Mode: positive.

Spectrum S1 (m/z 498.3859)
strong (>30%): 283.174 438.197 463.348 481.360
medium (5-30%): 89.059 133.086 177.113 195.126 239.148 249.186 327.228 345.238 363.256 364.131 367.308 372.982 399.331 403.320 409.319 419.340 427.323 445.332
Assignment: Neutral losses: NH3 to 481.360. No confident formula. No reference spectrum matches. It comes off at 0.7 min.

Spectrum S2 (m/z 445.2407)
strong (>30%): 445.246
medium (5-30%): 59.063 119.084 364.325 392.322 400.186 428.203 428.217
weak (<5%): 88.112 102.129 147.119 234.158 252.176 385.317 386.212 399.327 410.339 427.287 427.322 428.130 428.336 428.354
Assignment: Neutral losses: NH3 to 428.217, C2H7N to 400.186. By mass alone: 88.112 C5H14N+. No confident formula. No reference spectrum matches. It comes off at 0.8 min.

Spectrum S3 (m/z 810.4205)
strong (>30%): 397.202 [C24H29O5+] 414.227 [C24H32NO5+]
medium (5-30%): 119.086 [C9H11+] 263.127 [C15H19O4+] 497.225 498.303 [C33H40NO3+] 810.428 [C48H60NO10+ (precursor)]
weak (<5%): 187.110 217.119 395.200 396.307 407.173 424.162 437.190 438.199 750.444
Assignment: Best ion formula, uncertain: C48H60NO10+. Another ion of the same compound would help confirm this. It comes off at 0.9 min.

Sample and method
Species: Homo sapiens
Method: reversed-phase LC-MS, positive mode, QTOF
Treatment: rest
Material: plasma
Clinical group: scleroderma, low risk of PAH
Title: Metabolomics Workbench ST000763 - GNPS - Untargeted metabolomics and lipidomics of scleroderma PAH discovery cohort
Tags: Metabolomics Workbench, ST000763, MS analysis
